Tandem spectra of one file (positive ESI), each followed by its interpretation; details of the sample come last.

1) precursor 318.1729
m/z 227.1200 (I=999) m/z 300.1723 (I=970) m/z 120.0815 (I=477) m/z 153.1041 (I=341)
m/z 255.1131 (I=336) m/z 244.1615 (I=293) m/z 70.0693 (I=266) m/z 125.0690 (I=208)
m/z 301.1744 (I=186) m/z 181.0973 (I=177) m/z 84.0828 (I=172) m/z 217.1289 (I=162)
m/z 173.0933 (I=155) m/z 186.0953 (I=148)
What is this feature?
Tentative composition C18H24NO4+. This scan alone may not settle the call. Much of the strong signal is not assigned to this ion. Elutes at 118 s.

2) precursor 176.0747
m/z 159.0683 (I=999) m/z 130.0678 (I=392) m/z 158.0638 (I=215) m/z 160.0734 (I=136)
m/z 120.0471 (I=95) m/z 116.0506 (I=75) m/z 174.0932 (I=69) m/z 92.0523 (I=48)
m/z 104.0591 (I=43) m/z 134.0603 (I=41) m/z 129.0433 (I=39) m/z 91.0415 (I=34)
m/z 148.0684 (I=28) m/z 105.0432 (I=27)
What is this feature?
Probably not a sample metabolite as such: calcium adduct ion, CaC9H14N+. (p = 0.69). Elutes at 136 s.

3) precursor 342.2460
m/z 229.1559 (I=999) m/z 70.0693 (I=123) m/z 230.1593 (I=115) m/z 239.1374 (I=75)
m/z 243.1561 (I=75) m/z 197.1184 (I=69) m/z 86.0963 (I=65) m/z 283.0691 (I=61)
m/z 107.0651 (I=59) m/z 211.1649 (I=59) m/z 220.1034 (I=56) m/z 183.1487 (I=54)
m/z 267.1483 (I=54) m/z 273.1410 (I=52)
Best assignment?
Tentative composition C22H32NO2+. This scan alone may not settle the call. (p = 0.72). Elutes at 141 s.
Annotated peaks: 86.0963 C5H12N+; 229.1559 C16H21O+ (C6H11NO lost)

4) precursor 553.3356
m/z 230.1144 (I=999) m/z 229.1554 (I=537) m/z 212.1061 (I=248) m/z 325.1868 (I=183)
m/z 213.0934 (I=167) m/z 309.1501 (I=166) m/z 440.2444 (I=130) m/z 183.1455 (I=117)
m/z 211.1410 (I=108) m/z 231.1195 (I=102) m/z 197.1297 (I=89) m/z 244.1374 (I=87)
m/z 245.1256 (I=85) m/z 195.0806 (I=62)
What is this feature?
C26H45N6O7+; most likely C26H44N6O7 as [M+H]+. No structure assigned. (p = 0.76). Elutes at 142 s.
Annotated peaks: 195.0806 C14H11O+; 197.1297 C10H17N2O2+; 211.1410 C6H19N4O4+; 212.1061 C14H14NO+; 229.1554 C11H21N2O3+; 230.1144 C9H16N3O4+; 309.1501 C9H21N6O6+; 325.1868 C15H25N4O4+

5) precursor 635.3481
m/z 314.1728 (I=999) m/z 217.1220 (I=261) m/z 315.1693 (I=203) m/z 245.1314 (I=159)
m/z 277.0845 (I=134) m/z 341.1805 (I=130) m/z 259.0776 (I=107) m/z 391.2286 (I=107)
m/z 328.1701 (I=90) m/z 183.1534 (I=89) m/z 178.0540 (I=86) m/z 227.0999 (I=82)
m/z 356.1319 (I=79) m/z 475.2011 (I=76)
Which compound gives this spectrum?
Tentative composition C30H47N6O9+. This scan alone may not settle the call. (p = 0.58). Elutes at 144 s.
Annotated peaks: 245.1314 C19H17+; 475.2011 C25H31O9+ (C5H16N6 lost)

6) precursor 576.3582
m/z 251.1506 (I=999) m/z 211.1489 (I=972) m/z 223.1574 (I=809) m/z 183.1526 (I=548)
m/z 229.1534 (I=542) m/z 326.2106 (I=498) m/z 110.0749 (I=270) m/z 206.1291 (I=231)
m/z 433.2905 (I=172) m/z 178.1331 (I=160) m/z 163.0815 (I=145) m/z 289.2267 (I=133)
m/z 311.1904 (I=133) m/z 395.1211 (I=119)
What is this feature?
C28H46N7O6+; most likely C28H45N7O6 as [M+H]+. No structure assigned. Likely class: Polypeptides. This scan alone may not settle the call. (p = 0.82). Elutes at 150 s.
Chance of each structure for C28H45N7O6 [M+H]+: CC(C)CC(NC(=O)C1CCCN1C(=O)C(CC(C)C)NC(=O)C(N)Cc1cnc[nH]1)C(=O)N1CCCC1C(=O)O 0.30; CCC(C)C(NC(=O)C1CCCN1C(=O)C(NC(=O)C(N)Cc1cnc[nH]1)C(C)CC)C(=O)N1CCCC1C(=O)O (in silico) 0.03; CCC(C)C(NC(=O)C(N)Cc1cnc[nH]1)C(=O)N1CCCC1C(=O)NC(CC(C)C)C(=O)N1CCCC1C(=O)O (in silico) 0.03; something else 0.64
Annotated peaks: 163.0815 C4H11N4O3+; 178.1331 C10H16N3+; 206.1291 C11H16N3O+; 229.1534 C11H21N2O3+; 311.1904 C11H27N4O6+

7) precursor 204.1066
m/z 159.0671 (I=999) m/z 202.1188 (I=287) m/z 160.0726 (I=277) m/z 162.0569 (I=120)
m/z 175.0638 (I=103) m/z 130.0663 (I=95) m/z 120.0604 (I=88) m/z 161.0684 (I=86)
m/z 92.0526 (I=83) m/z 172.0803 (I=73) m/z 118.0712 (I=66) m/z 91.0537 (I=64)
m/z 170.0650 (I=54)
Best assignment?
Probably not a sample metabolite as such: calcium adduct ion, CaC9H19NNa+. (p = 0.65). Elutes at 167 s.

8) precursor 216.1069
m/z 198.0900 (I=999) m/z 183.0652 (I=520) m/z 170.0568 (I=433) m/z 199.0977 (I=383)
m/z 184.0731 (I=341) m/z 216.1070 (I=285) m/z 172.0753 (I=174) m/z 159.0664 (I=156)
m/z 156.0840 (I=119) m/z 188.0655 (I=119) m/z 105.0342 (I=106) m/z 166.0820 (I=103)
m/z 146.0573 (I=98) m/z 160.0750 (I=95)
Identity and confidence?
Probably not a sample metabolite as such: calcium adduct ion, CaC12H18N+. This scan alone may not settle the call. (p = 0.59). Elutes at 171 s.

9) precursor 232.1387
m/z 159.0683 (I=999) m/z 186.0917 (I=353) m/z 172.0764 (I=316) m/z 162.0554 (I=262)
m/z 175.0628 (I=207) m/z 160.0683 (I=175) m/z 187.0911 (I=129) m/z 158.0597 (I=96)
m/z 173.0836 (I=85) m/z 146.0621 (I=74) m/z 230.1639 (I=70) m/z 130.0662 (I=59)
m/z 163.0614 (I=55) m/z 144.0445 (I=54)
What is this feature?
Probably not a sample metabolite as such: calcium adduct ion, CaC13H22N+. This scan alone may not settle the call. (p = 0.63). Elutes at 201 s.

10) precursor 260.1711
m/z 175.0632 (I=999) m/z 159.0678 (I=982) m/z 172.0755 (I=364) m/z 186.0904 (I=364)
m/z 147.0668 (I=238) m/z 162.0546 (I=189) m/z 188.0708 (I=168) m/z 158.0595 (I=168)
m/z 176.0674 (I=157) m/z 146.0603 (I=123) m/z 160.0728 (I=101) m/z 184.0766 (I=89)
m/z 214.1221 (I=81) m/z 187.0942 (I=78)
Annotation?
Probably not a sample metabolite as such: calcium adduct ion, CaC15H26N+. (p = 0.82). Elutes at 226 s.

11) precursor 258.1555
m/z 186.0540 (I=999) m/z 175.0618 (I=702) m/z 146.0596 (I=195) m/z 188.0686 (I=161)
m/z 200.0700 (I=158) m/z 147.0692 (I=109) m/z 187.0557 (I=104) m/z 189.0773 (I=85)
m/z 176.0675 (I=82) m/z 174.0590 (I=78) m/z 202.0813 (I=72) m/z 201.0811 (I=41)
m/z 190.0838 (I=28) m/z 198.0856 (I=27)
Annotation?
Probably not a sample metabolite as such: calcium adduct ion, CaC13H25NNa+. (p = 0.64). Elutes at 257 s.

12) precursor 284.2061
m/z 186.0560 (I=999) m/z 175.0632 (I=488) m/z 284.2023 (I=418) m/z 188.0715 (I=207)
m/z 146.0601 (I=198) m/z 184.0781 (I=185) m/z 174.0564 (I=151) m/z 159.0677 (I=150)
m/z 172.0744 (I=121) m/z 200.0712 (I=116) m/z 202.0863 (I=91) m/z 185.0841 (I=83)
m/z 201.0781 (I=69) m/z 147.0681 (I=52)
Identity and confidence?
Probably not a sample metabolite as such: calcium adduct ion, CaC15H32O2+. This scan alone may not settle the call. (p = 0.72). Elutes at 285 s.

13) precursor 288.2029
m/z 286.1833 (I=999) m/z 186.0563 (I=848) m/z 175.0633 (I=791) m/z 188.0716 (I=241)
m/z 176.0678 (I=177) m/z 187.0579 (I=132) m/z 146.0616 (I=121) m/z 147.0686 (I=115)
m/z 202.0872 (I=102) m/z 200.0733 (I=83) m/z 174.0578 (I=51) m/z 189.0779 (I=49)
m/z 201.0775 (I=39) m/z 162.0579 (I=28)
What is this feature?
Probably not a sample metabolite as such: calcium adduct ion, CaC17H30N+. (p = 0.56). Elutes at 291 s.

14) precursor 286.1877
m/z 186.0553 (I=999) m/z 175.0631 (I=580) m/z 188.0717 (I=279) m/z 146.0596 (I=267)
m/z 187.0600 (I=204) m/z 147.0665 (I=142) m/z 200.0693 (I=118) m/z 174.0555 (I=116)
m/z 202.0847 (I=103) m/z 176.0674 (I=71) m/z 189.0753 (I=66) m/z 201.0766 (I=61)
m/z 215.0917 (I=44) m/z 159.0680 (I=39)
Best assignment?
Probably not a sample metabolite as such: calcium adduct ion, CaC15H29NNa+. (p = 0.79). Elutes at 297 s.

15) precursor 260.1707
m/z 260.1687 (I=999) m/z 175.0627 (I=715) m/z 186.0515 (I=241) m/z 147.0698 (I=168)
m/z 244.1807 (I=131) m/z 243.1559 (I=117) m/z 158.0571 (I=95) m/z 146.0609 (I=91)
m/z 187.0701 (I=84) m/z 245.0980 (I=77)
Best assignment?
Probably not a sample metabolite as such: calcium adduct ion, CaC15H26N+. (p = 0.73). Elutes at 343 s.

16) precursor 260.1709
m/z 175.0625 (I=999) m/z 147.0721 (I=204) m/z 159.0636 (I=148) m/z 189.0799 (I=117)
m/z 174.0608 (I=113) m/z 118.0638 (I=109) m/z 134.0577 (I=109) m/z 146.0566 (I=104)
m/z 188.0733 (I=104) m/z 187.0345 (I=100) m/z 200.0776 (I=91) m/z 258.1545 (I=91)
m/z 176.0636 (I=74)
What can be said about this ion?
Probably not a sample metabolite as such: calcium adduct ion, CaC15H26N+. This scan alone may not settle the call. (p = 0.69). Elutes at 411 s.

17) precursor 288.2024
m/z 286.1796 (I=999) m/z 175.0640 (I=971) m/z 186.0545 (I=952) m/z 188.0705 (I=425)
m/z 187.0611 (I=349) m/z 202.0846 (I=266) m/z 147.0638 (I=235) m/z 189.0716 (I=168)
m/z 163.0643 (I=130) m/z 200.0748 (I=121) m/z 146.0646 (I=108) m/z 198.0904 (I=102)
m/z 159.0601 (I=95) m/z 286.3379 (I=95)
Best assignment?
Probably not a sample metabolite as such: calcium adduct ion, CaC17H30N+. (p = 0.56). Elutes at 415 s.

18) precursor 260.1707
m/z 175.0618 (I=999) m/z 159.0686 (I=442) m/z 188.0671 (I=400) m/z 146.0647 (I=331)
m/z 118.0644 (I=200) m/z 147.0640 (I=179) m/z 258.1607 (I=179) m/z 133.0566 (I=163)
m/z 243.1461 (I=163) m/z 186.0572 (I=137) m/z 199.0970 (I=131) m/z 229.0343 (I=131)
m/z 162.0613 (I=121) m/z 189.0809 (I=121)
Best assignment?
Probably not a sample metabolite as such: calcium adduct ion, CaC15H26N+. This scan alone may not settle the call. (p = 0.70). Elutes at 434 s.

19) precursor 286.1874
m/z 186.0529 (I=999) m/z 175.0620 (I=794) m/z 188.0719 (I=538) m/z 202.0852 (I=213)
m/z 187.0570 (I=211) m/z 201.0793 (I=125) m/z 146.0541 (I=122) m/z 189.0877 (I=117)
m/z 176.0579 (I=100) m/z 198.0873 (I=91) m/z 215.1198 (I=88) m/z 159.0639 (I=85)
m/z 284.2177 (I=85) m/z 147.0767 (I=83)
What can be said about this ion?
Probably not a sample metabolite as such: calcium adduct ion, CaC17H28N+. (p = 0.81). Elutes at 434 s.

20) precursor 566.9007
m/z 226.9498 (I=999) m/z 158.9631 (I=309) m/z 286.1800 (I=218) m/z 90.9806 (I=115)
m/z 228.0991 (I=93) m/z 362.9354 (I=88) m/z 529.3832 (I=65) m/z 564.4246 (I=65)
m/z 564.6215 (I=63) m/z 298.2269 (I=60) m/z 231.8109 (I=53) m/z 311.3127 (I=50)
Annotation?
Likely inorganic or metal-containing ion. (p = 0.80). Elutes at 478 s.

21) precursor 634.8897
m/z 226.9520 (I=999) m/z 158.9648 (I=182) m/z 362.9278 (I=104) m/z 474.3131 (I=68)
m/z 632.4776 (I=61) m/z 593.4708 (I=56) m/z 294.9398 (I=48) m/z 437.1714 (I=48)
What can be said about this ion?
Likely inorganic or metal-containing ion. (p = 0.80). Elutes at 490 s.

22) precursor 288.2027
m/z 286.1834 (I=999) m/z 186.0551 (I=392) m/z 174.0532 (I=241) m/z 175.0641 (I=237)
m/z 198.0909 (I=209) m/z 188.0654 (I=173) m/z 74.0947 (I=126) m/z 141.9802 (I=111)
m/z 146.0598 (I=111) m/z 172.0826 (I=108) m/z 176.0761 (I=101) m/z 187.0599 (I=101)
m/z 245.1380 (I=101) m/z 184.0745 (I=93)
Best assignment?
Probably not a sample metabolite as such: calcium adduct ion, CaC17H30N+. (p = 0.56). Elutes at 499 s.

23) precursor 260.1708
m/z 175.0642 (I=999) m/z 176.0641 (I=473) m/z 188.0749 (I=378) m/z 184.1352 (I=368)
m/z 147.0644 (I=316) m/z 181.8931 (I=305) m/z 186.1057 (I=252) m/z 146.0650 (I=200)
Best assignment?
Probably not a sample metabolite as such: calcium adduct ion, CaC15H26N+. This scan alone may not settle the call. (p = 0.76). Elutes at 505 s.

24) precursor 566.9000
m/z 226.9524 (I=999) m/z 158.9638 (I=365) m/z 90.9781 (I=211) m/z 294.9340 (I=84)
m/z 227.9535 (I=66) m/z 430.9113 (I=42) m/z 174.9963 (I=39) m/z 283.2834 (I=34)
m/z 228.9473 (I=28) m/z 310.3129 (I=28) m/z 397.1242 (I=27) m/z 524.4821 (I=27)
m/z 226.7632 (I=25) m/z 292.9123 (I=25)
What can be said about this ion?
Likely inorganic or metal-containing ion. (p = 0.80). Elutes at 507 s.

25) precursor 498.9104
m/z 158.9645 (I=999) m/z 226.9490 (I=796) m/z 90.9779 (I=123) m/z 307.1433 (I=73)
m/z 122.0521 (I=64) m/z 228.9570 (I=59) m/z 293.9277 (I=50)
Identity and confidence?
Probably not a sample metabolite as such: salt cluster ion, C7H3O10F6Na6+. (p = 0.96). Elutes at 507 s.

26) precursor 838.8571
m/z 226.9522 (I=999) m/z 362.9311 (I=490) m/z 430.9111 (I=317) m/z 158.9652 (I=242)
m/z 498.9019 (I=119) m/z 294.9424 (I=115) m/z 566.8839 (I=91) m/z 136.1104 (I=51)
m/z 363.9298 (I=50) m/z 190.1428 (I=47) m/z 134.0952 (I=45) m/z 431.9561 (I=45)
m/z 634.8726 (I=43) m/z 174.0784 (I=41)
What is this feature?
Probably not a sample metabolite as such: salt cluster ion, C12H8O20F6Na11+. (p = 0.89). Elutes at 507 s.

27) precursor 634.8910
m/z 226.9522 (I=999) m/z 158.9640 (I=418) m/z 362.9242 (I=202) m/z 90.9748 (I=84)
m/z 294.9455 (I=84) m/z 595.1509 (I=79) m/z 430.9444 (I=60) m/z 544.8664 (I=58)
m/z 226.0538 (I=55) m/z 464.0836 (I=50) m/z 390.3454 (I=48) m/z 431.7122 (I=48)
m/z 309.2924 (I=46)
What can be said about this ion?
Likely inorganic or metal-containing ion. (p = 0.80). Elutes at 511 s.

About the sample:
Species: Pseudomonas aeruginosa
Mass spectrometer: microTOF LC
Study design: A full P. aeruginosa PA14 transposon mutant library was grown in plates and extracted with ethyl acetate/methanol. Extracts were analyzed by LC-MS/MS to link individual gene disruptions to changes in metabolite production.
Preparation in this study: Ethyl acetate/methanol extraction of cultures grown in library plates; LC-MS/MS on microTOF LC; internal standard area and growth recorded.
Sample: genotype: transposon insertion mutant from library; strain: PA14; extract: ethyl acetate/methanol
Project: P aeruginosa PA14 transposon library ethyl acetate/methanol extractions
Tags: proteomics
